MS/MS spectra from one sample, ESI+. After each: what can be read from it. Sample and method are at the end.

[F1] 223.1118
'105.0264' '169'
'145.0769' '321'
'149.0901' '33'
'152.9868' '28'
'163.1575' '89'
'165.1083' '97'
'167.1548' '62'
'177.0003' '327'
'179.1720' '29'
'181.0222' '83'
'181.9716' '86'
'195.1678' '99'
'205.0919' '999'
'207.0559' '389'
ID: Composition C16H15O+; not identified further. A better scan would help confirm this. Some main peaks are unassigned, so the spectrum may be mixed. RT 516 s.

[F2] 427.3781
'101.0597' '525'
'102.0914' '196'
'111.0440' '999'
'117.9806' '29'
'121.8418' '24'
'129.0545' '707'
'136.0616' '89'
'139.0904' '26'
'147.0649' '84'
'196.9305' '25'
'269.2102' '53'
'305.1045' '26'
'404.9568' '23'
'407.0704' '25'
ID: Likely formula C26H50O4 ([M+H]+, ion C26H51O4+). (p = 0.98). RT 426 s.
Ranked candidates for C26H50O4 [M+H]+: bis(8-methylnonyl) hexanedioate, CC(C)CCCCCCCOC(=O)CCCCC(=O)OCCCCCCCC(C)C, p=0.21 | didecyl hexanedioate, CCCCCCCCCCOC(=O)CCCCC(=O)OCCCCCCCCCC, p=0.08 | bis(5-methyl-2-propan-2-ylhexyl) hexanedioate, CC(C)CCC(COC(=O)CCCCC(=O)OCC(CCC(C)C)C(C)C)C(C)C, p=0.03 | none of these, p=0.68
Annotated peaks: 269.2102 = C16H29O3+ (C10H22O lost) | 147.0649 = C6H11O4+ | 129.0545 = C6H9O3+ | 111.0440 = C6H7O2+ | 101.0597 = C5H9O2+

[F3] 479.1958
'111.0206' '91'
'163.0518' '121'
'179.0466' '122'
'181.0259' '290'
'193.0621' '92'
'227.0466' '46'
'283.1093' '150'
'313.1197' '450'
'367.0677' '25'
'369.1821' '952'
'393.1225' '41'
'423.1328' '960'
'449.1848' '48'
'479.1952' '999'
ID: Best ion formula, uncertain: C21H37O8P2+. (p = 0.61). RT 462 s.
Annotated peaks: 479.1952 = precursor | 449.1848 = C20H35O7P2+ (CH2O lost) | 423.1328 = C17H29O8P2+ (C4H8 lost) | 393.1225 = C16H27O7P2+ (C5H10O lost) | 369.1821 = C19H30O5P+ (C2H7O3P lost) | 313.1197 = C15H22O5P+ (C6H15O3P lost) | 283.1093 = C14H20O4P+ (C7H17O4P lost) | 227.0466 = C10H12O4P+ | 193.0621 = C7H14O4P+ | 181.0259 = C5H10O5P+ | 179.0466 = C6H12O4P+ | 163.0518 = C6H12O3P+ | 111.0206 = C2H8O3P+

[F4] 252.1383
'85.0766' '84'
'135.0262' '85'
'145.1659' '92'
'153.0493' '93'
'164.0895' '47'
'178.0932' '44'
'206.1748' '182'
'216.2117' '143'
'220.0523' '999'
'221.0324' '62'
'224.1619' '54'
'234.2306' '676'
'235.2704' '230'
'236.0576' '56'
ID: Composition C17H18NO+; not identified further. A better scan would help confirm this. Some main peaks are unassigned, so the spectrum may be mixed. RT 508 s.

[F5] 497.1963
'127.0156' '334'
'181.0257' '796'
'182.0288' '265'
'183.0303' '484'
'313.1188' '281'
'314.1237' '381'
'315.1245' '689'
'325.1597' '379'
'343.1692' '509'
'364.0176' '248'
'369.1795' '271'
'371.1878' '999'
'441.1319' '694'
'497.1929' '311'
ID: No formula scored well. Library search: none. RT 546 s.

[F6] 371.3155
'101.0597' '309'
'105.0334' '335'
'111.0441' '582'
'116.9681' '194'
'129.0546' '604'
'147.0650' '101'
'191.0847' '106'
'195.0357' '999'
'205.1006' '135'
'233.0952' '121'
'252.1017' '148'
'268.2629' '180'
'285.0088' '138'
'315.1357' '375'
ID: Composition C22H43O4+; not identified further. RT 547 s.

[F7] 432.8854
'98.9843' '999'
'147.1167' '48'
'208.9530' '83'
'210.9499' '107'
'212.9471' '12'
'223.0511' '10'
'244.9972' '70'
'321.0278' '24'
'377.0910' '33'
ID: Likely inorganic or metal-containing ion. (p = 0.80). RT 446 s.

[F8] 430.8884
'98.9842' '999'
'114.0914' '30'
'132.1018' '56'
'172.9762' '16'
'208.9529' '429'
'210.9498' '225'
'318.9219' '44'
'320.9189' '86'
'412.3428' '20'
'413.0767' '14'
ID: Likely inorganic or metal-containing ion. (p = 0.80). RT 531 s.

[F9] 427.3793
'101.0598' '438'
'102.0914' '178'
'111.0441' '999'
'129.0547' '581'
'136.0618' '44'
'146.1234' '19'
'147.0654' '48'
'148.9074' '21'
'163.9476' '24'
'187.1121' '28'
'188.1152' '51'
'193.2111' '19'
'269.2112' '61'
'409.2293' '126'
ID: Likely formula C26H50O4 ([M+H]+, ion C26H51O4+). Likely class: Fatty Acyls. (p = 0.98). RT 520 s.
Ranked candidates for C26H50O4 [M+H]+: bis(8-methylnonyl) hexanedioate, CC(C)CCCCCCCOC(=O)CCCCC(=O)OCCCCCCCC(C)C, p=0.21 | didecyl hexanedioate, CCCCCCCCCCOC(=O)CCCCC(=O)OCCCCCCCCCC, p=0.08 | bis(5-methyl-2-propan-2-ylhexyl) hexanedioate, CC(C)CCC(COC(=O)CCCCC(=O)OCC(CCC(C)C)C(C)C)C(C)C, p=0.03 | none of these, p=0.68
Annotated peaks: 269.2112 = C16H29O3+ (C10H22O lost) | 147.0654 = C6H11O4+ | 129.0547 = C6H9O3+ | 111.0441 = C6H7O2+ | 101.0598 = C5H9O2+

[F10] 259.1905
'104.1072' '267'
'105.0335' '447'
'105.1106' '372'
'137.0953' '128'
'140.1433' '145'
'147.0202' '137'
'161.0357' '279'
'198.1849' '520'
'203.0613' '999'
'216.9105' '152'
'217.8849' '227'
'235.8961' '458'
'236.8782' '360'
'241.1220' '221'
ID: Best ion formula, uncertain: C14H27O4+. A better scan would help confirm this. RT 400 s.

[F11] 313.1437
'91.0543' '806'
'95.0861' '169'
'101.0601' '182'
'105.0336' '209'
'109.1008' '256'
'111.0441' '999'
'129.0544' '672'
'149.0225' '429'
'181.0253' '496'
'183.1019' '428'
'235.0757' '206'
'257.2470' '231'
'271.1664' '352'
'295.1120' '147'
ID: Likely formula C19H20O4 ([M+H]+, ion C19H21O4+). (p = 0.83). RT 471 s.
Annotated peaks: 235.0757 = C16H11O2+ (C3H10O2 lost) | 183.1019 = C10H15O3+ (C9H6O lost) | 149.0225 = C8H5O3+ (C11H16O lost) | 129.0544 = C6H9O3+ (C13H12O lost) | 111.0441 = C6H7O2+ | 109.1008 = C8H13+ | 105.0336 = C7H5O+ | 101.0601 = C5H9O2+ | 95.0861 = C7H11+ | 91.0543 = C7H7+

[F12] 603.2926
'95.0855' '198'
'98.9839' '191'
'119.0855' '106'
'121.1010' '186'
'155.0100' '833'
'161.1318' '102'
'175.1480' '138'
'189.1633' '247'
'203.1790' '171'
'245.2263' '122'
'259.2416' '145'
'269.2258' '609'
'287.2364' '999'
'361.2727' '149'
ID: Best ion formula, uncertain: C29H48O11P+. (p = 0.69). RT 561 s.
Annotated peaks: 361.2727 = C23H37O3+ | 287.2364 = C20H31O+ | 269.2258 = C20H29+ | 259.2416 = C19H31+ | 245.2263 = C18H29+ | 203.1790 = C15H23+ | 189.1633 = C14H21+ | 175.1480 = C13H19+ | 161.1318 = C12H17+ | 155.0100 = C3H8O5P+ | 121.1010 = C9H13+ | 119.0855 = C9H11+ | 98.9839 = H4O4P+ | 95.0855 = C7H11+

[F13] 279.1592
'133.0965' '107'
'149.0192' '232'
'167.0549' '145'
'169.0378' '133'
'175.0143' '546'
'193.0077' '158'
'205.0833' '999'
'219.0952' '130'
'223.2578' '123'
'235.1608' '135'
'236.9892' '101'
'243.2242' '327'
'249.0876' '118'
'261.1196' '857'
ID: Best ion formula, uncertain: C16H23O4+. Some main peaks are unassigned, so the spectrum may be mixed. RT 438 s.

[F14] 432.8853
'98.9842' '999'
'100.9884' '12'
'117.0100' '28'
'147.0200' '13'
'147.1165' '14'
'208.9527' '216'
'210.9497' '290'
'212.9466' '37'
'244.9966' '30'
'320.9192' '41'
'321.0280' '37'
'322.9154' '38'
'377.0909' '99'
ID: Likely inorganic or metal-containing ion. (p = 0.80). RT 562 s.

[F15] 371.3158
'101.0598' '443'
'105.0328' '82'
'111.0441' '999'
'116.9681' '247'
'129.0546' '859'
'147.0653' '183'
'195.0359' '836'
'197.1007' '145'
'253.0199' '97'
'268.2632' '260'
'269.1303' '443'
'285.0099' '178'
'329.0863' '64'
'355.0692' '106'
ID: Tentatively Di(2-ethylhexyl) adipate, CCCCC(CC)COC(=O)CCCCC(=O)OCC(CC)CCCC or a related isomer (C22H42O4, [M+H]+). (p = 0.68). RT 419 s.
Ranked candidates for C22H42O4 [M+H]+: Di(2-ethylhexyl) adipate, CCCCC(CC)COC(=O)CCCCC(=O)OCC(CC)CCCC, p=0.38 | Dioctyl adipate, CCCCCCCCOC(=O)CCCCC(=O)OCCCCCCCC, p=0.05 | none of these, p=0.57
Annotated peaks: 147.0653 = C6H11O4+ | 129.0546 = C6H9O3+ | 111.0441 = C6H7O2+ | 105.0328 = C7H5O+ | 101.0598 = C5H9O2+

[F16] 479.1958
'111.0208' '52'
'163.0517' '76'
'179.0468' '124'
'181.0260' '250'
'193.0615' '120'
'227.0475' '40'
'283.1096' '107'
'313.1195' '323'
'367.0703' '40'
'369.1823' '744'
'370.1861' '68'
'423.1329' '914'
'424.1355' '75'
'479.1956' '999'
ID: Best ion formula, uncertain: C21H37O8P2+. (p = 0.61). RT 528 s.
Annotated peaks: 479.1956 = precursor | 423.1329 = C17H29O8P2+ (C4H8 lost) | 369.1823 = C19H30O5P+ (C2H7O3P lost) | 367.0703 = C13H21O8P2+ (C8H16 lost) | 313.1195 = C15H22O5P+ (C6H15O3P lost) | 283.1096 = C14H20O4P+ (C7H17O4P lost) | 227.0475 = C10H12O4P+ | 193.0615 = C7H14O4P+ | 181.0260 = C5H10O5P+ | 179.0468 = C6H12O4P+ | 163.0517 = C6H12O3P+ | 111.0208 = C2H8O3P+

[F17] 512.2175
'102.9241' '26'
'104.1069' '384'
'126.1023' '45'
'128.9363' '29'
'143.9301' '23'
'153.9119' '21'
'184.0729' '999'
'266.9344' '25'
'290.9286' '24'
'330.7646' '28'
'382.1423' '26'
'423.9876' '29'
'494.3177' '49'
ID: Fragments with one fitting formula: 104.1069 C5H14NO+. Possible markers: 104.1069 (choline). Tentative formulas, best first: C30H30N3O5+, score 0.13. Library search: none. RT 495 s.

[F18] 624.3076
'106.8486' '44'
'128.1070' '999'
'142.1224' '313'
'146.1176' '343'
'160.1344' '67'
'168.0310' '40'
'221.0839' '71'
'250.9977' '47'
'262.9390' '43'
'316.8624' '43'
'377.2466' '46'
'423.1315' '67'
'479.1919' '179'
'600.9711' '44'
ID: Fragments with one fitting formula: 146.1176 C7H16NO2+, 142.1224 C8H16NO+, 128.1070 C7H14NO+. No formula scored well. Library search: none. RT 524 s.

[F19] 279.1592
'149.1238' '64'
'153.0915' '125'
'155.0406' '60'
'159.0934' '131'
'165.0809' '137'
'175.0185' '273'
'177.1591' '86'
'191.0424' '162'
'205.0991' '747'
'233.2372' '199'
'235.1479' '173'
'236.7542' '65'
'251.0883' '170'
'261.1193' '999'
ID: Best ion formula, uncertain: C16H23O4+. A better scan would help confirm this. Some main peaks are unassigned, so the spectrum may be mixed. RT 505 s.

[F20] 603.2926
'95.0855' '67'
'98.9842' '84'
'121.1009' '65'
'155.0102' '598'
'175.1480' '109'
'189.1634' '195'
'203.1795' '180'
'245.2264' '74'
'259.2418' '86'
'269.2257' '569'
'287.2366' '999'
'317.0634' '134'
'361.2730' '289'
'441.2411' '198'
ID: Best ion formula, uncertain: C29H48O11P+. (p = 0.69). RT 499 s.
Annotated peaks: 441.2411 = C23H38O6P+ (C6H10O5 lost) | 361.2730 = C23H37O3+ | 317.0634 = C9H18O10P+ | 287.2366 = C20H31O+ | 269.2257 = C20H29+ | 259.2418 = C19H31+ | 245.2264 = C18H29+ | 203.1795 = C15H23+ | 189.1634 = C14H21+ | 175.1480 = C13H19+ | 155.0102 = C3H8O5P+ | 121.1009 = C9H13+ | 98.9842 = H4O4P+ | 95.0855 = C7H11+

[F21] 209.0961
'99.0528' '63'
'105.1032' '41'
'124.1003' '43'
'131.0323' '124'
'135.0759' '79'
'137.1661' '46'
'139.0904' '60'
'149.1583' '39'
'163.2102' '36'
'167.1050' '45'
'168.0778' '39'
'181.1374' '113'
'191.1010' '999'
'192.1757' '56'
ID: Composition C15H13O+; not identified further. A better scan would help confirm this. Some main peaks are unassigned, so the spectrum may be mixed. RT 487 s.

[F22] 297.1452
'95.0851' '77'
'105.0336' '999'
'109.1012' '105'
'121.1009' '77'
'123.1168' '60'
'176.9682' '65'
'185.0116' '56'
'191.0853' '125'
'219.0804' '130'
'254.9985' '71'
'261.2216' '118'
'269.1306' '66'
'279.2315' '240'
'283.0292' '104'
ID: Fragments with one fitting formula: 123.1168 C9H15+, 121.1009 C9H13+, 109.1012 C8H13+, 95.0851 C7H11+. No formula scored well. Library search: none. RT 411 s.

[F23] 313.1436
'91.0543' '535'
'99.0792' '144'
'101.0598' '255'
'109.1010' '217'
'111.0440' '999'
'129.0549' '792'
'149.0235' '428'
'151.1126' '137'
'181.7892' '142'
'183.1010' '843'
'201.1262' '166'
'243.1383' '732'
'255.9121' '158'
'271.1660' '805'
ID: Best ion formula, uncertain: C19H21O4+. (p = 0.66). RT 401 s.
Annotated peaks: 243.1383 = C16H19O2+ (C3H2O2 lost) | 183.1010 = C10H15O3+ (C9H6O lost) | 151.1126 = C10H15O+ (C9H6O3 lost) | 149.0235 = C8H5O3+ (C11H16O lost) | 129.0549 = C6H9O3+ (C13H12O lost) | 111.0440 = C6H7O2+ | 109.1010 = C8H13+ | 101.0598 = C5H9O2+ | 91.0543 = C7H7+

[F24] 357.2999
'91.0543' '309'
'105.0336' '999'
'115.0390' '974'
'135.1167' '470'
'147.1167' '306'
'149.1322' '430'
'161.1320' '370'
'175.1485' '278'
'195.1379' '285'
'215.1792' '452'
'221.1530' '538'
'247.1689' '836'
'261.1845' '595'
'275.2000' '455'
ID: Best ion formula, uncertain: C21H41O4+. (p = 0.70). RT 560 s.
Annotated peaks: 195.1379 = C12H19O2+ (C9H22O2 lost) | 175.1485 = C13H19+ (C8H22O4 lost) | 161.1320 = C12H17+ (C9H24O4 lost) | 149.1322 = C11H17+ | 147.1167 = C11H15+ | 135.1167 = C10H15+ | 115.0390 = C5H7O3+ | 105.0336 = C7H5O+ | 91.0543 = C7H7+

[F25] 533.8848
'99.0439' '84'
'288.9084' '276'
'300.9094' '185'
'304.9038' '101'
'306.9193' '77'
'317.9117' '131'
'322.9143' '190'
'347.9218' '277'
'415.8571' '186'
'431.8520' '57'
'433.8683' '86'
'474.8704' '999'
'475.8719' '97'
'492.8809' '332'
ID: Likely inorganic or metal-containing ion. (p = 0.80). RT 430 s.

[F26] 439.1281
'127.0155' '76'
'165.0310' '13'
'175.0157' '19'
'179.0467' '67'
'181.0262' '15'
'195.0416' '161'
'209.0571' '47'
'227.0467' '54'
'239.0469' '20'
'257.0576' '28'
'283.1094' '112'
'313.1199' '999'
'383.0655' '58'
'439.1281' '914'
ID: Tentative formulas, best first: C17H29O9P2+, score 0.58; C22H25NaO6P+, score 0.33. If right, neutral C17H28O9P2, [M+H]+. Under C17H29O9P2+: main product ions: 383.0655 C13H21O9P2+, 313.1199 C15H22O5P+, 283.1094 C14H20O4P+, 227.0467 C10H12O4P+, 209.0571 C7H14O5P+, 195.0416 C6H12O5P+, 179.0467 C6H12O4P+, 127.0155 C2H8O4P+. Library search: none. RT 505 s.

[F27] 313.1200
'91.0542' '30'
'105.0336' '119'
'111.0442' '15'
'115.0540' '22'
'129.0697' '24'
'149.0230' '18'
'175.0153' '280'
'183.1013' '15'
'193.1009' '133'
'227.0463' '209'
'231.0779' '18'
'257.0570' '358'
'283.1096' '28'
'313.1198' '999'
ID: Mass differences fit C4H8 to 257.0570. Fragments with one fitting formula: 129.0697 C10H9+, 115.0540 C9H7+, 91.0542 C7H7+. Tentative formulas, best first: C15H22O5P+, score 0.47; C16H22ClO4+, score 0.30. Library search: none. RT 559 s.

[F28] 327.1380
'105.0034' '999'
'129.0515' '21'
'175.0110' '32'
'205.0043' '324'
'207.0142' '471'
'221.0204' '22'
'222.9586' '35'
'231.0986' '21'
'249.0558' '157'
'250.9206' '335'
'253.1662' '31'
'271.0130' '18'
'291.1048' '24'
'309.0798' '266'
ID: Composition C23H19O2+; not identified further. A better scan would help confirm this. Some main peaks are unassigned, so the spectrum may be mixed. RT 546 s.

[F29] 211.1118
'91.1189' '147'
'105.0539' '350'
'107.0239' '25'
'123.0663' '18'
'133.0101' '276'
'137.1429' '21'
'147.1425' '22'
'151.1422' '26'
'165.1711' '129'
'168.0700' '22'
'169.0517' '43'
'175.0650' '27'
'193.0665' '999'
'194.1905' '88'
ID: Composition C15H15O+; not identified further. A better scan would help confirm this. Some main peaks are unassigned, so the spectrum may be mixed. RT 556 s.

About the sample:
Source: Homo sapiens
MS platform: LTQ Orbitrap Velos
Time: 36 h
Extract: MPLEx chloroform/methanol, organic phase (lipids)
Material: cultured lung cells, lipid extract
Strain: Calu-3
Treatment: mock infection
Method: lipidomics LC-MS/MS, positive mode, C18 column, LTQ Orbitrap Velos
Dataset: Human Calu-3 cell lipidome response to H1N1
